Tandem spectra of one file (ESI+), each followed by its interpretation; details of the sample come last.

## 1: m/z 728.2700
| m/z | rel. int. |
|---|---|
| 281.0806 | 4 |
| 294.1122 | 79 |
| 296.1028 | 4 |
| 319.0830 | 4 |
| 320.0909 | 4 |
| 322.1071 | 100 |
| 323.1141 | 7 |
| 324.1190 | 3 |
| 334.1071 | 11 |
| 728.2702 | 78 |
Ranked ion formulas (unconfirmed): C32H46N3O14S+ (score 0.24, explains 100%). Energy setting: 27.5.

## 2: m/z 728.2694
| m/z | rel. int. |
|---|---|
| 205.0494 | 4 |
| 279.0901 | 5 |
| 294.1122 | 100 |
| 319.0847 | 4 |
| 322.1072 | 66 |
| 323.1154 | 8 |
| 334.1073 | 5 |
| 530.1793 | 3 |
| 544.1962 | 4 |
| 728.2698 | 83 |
Ranked ion formulas (unconfirmed): C40H42NO12+ (score 0.48, explains 100%). Energy setting: 27.5.

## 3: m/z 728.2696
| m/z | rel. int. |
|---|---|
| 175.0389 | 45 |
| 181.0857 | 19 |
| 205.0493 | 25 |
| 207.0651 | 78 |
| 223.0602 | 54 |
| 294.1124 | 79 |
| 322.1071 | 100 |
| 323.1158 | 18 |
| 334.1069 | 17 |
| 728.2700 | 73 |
Ranked ion formulas (unconfirmed): C40H42NO12+ (score 0.51, explains 100%). The first would be C40H41NO12 as [M+H]+. If C40H42NO12+: main product ions: 334.1069 C20H16NO4+, 322.1071 C19H16NO4+, 294.1124 C18H16NO3+, 223.0602 C11H11O5+, 207.0651 C11H11O4+, 205.0493 C11H9O4+, 181.0857 C10H13O3+, 175.0389 C10H7O3+. Energy setting: 27.5.

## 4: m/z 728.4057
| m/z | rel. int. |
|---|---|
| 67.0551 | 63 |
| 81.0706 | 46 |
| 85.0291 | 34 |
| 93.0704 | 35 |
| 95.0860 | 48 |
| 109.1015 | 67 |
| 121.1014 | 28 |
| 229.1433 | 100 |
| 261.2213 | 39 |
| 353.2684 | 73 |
Low-mass fragments fit 121.1014 C9H13+, 109.1015 C8H13+, 95.0860 C7H11+, 93.0704 C7H9+, 85.0291 C4H5O2+, 81.0706 C6H9+. Ranked ion formulas (unconfirmed): C33H62NO16+ (score 0.46, explains 89%). Energy setting: 27.5.

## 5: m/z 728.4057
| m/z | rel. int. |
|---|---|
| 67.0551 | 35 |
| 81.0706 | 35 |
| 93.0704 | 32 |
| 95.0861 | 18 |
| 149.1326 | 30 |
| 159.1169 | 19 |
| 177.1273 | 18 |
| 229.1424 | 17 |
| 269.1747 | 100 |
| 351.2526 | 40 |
Low-mass fragments fit 159.1169 C12H15+, 149.1326 C11H17+, 95.0861 C7H11+, 93.0704 C7H9+, 81.0706 C6H9+. Energy setting: 27.5.

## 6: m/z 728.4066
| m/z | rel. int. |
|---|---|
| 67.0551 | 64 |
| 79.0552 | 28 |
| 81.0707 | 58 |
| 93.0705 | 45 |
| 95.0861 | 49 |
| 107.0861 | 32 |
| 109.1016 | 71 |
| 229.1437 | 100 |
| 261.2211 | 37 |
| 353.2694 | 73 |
Low-mass fragments fit 109.1016 C8H13+, 107.0861 C8H11+, 95.0861 C7H11+, 93.0705 C7H9+. Energy setting: 27.5.

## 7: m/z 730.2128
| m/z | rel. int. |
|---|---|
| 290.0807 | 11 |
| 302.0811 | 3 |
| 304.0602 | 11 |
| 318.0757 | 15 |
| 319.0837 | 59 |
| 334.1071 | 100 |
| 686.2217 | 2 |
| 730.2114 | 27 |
Ranked ion formulas (unconfirmed): C38H36NO14+ (score 0.54, explains 100%). If C38H36NO14+: fragment formulas: 334.1071 C20H16NO4+, 318.0757 C19H12NO4+, 304.0602 C18H10NO4+, 290.0807 C18H12NO3+. Energy setting: 27.5.

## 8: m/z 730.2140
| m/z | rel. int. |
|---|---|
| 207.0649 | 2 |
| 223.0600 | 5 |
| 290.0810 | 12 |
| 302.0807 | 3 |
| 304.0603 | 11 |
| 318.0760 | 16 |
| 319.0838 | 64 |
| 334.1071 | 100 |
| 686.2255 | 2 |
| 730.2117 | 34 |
Ranked ion formulas (unconfirmed): C38H36NO14+ (score 0.29, explains 97%). Energy setting: 27.5.

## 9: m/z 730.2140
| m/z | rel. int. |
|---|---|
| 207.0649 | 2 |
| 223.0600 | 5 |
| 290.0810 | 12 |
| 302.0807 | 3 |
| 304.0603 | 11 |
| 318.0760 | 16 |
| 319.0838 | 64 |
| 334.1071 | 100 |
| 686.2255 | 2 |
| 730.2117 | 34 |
Ranked ion formulas (unconfirmed): C38H36NO14+ (score 0.29, explains 97%). Energy setting: 27.5.

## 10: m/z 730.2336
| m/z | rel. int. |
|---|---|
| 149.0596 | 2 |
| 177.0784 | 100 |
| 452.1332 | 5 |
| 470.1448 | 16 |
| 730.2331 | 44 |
Ranked ion formulas (unconfirmed): C35H40NO16+ (score 0.75, explains 100%). If C35H40NO16+: assigned ions: 470.1448 C24H24NO9+, 452.1332 C24H22NO8+. Energy setting: 27.5.

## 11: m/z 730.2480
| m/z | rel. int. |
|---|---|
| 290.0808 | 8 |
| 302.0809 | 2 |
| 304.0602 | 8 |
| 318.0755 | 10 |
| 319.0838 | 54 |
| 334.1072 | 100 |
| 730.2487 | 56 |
Ranked ion formulas (unconfirmed): C39H40NO13+ (score 0.22, explains 96%). Energy setting: 27.5.

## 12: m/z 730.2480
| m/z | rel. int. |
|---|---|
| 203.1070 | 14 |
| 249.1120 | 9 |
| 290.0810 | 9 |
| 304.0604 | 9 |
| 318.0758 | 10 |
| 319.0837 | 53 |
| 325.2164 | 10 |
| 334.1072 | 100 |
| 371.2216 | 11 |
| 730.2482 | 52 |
Ranked ion formulas (unconfirmed): C39H40NO13+ (score 0.27, explains 100%). Energy setting: 27.5.

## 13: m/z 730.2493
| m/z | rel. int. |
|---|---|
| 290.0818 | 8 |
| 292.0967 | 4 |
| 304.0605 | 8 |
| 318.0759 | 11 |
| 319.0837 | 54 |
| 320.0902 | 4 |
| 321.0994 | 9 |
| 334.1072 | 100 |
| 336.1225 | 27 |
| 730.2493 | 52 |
Ranked ion formulas (unconfirmed): C39H40NO13+ (score 0.53, explains 100%). The first would be C39H39NO13 as [M+H]+. If C39H40NO13+: assigned ions: 336.1225 C20H18NO4+, 334.1072 C20H16NO4+, 318.0759 C19H12NO4+, 304.0605 C18H10NO4+, 292.0967 C18H14NO3+, 290.0818 C18H12NO3+. Energy setting: 27.5.

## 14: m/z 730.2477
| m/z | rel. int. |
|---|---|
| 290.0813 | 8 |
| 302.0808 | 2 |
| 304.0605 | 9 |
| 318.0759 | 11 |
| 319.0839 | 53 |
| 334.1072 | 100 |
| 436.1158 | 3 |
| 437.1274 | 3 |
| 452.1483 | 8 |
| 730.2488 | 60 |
Ranked ion formulas (unconfirmed): C32H45NO16P+ (score 0.16, explains 100%); C37H41NNaO13+ (score 0.11, explains 100%); C39H40NO13+ (score 0.09, explains 100%). Energy setting: 27.5.

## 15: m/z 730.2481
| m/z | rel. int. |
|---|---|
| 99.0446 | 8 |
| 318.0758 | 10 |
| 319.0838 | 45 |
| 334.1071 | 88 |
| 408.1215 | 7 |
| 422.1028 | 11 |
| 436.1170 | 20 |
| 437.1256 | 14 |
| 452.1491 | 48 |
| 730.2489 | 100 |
Ranked ion formulas (unconfirmed): C39H40NO13+ (score 0.60, explains 96%). The first would be C39H39NO13 as [M+H]+. If C39H40NO13+: fragment formulas: 452.1491 C28H22NO5+, 436.1170 C27H18NO5+, 422.1028 C26H16NO5+, 334.1071 C20H16NO4+, 318.0758 C19H12NO4+, 99.0446 C5H7O2+. Energy setting: 27.5.

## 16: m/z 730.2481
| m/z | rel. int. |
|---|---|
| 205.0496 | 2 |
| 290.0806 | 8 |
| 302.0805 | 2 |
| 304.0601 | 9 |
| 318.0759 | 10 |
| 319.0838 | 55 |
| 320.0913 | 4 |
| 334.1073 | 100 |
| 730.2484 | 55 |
Ranked ion formulas (unconfirmed): C39H40NO13+ (score 0.30, explains 100%). Energy setting: 27.5.

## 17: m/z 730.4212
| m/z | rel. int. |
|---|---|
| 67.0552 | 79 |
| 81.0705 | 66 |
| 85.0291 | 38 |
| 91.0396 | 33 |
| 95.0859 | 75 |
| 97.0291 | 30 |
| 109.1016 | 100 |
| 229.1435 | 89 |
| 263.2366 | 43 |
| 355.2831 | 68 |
Low-mass fragments fit 109.1016 C8H13+, 97.0291 C5H5O2+, 95.0859 C7H11+, 91.0396 C3H7O3+, 85.0291 C4H5O2+, 81.0705 C6H9+. Energy setting: 27.5.

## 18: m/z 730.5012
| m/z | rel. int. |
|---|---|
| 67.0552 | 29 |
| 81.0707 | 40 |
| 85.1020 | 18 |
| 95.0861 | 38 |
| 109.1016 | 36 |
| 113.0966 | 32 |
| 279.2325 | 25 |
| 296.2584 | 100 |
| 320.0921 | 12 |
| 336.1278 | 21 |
Low-mass fragments fit 113.0966 C7H13O+, 109.1016 C8H13+, 95.0861 C7H11+. Energy setting: 27.5.

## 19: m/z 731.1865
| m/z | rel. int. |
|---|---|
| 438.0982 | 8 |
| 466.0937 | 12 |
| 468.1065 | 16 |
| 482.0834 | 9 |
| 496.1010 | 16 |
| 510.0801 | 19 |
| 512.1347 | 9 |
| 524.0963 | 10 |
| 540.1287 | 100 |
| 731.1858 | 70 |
Ranked ion formulas (unconfirmed): C40H31N2O12+ (score 0.20, explains 100%). Energy setting: 27.5.

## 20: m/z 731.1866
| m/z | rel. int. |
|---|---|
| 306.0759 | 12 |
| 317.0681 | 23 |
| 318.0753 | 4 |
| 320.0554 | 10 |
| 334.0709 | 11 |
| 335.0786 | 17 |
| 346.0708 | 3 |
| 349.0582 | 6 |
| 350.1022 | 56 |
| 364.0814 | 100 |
Ranked ion formulas (unconfirmed): C40H31N2O12+ (score 0.22, explains 100%). Energy setting: 27.5.

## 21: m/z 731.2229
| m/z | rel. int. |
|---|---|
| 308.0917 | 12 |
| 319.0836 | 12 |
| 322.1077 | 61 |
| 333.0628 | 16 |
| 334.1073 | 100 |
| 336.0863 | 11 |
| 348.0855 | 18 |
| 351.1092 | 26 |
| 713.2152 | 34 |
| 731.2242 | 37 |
Neutral losses: H2O to 713.2152. Ranked ion formulas (unconfirmed): C41H35N2O11+ (score 0.13, explains 95%). Energy setting: 27.5.

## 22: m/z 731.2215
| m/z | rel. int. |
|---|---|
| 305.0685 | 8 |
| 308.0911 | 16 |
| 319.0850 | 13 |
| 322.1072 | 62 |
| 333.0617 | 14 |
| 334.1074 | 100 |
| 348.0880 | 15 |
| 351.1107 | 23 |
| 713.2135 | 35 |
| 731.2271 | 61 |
Neutral losses: H2O to 713.2135. Ranked ion formulas (unconfirmed): C39H36N2NaO11+ (score 0.28, explains 100%). Energy setting: 27.5.

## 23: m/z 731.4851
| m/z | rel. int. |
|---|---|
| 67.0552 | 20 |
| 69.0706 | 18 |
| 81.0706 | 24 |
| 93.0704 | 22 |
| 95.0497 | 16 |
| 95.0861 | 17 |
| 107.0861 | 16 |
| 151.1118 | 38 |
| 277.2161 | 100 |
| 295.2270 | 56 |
Ranked ion formulas (unconfirmed): C39H72O10P+ (score 0.70, explains 86%); C41H67N2O9+ (score 0.18, explains 83%). The first would be C39H71O10P as [M+H]+. If C39H72O10P+: peaks explained: 295.2270 C18H31O3+, 277.2161 C18H29O2+, 151.1118 C10H15O+, 107.0861 C8H11+, 95.0861 C7H11+, 95.0497 C6H7O+, 93.0704 C7H9+, 81.0706 C6H9+, 69.0706 C5H9+, 67.0552 C5H7+. Energy setting: 27.5.

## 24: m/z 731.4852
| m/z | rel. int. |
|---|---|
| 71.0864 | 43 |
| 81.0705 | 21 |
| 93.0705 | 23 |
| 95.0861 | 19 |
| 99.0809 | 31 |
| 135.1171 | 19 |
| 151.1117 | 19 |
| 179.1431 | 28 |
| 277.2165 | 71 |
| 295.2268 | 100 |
Low-mass fragments fit 151.1117 C10H15O+, 135.1171 C10H15+, 99.0809 C6H11O+, 95.0861 C7H11+, 93.0705 C7H9+, 81.0705 C6H9+. Energy setting: 27.5.

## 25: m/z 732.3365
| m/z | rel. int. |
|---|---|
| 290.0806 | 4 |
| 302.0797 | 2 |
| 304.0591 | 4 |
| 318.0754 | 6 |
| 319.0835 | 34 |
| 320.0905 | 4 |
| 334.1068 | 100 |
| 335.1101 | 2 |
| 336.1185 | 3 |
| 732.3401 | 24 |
Ranked ion formulas (unconfirmed): C39H51NNaO11+ (score 0.16, explains 100%). Energy setting: 27.5.

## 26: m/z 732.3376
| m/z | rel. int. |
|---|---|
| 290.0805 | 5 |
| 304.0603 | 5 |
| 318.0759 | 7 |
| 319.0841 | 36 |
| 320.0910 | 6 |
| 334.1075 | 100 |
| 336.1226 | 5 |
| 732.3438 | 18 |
Ranked ion formulas (unconfirmed): C41H50NO11+ (score 0.51, explains 96%). The first would be C41H49NO11 as [M+H]+. If C41H50NO11+: assigned ions: 336.1226 C20H18NO4+, 334.1075 C20H16NO4+, 320.0910 C19H14NO4+, 318.0759 C19H12NO4+, 304.0603 C18H10NO4+, 290.0805 C18H12NO3+. Energy setting: 27.5.

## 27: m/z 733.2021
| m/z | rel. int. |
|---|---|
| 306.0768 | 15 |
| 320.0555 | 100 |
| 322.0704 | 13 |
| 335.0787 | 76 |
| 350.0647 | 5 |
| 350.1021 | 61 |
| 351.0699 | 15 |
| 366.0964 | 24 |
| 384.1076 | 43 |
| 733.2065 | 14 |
Ranked ion formulas (unconfirmed): C40H33N2O12+ (score 0.19, explains 98%). Energy setting: 27.5.

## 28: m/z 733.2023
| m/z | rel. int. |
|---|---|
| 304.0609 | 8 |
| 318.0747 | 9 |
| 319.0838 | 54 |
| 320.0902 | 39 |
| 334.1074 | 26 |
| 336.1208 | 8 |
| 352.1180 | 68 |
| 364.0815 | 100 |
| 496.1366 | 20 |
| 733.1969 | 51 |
Ranked ion formulas (unconfirmed): C40H33N2O12+ (score 0.22, explains 97%). Energy setting: 27.5.

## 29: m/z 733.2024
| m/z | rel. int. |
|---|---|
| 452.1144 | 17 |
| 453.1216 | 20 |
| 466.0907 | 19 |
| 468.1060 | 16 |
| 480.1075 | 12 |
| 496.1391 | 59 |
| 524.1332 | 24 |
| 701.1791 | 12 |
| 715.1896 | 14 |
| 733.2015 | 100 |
Neutral losses: CH4O to 701.1791. Ranked ion formulas (unconfirmed): C40H33N2O12+ (score 0.41, explains 92%). Energy setting: 27.5.

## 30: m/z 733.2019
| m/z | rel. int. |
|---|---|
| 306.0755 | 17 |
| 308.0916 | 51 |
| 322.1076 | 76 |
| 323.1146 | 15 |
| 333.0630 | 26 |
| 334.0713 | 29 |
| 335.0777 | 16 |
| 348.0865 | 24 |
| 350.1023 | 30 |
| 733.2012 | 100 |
Ranked ion formulas (unconfirmed): C40H33N2O12+ (score 0.15, explains 100%). Energy setting: 27.5.

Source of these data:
Study organism: Coptis chinensis
Mass spectrometer: Q Exactive
Project: Reference metabolome of Coptis chinensis, several tissues, redundant spectra removed
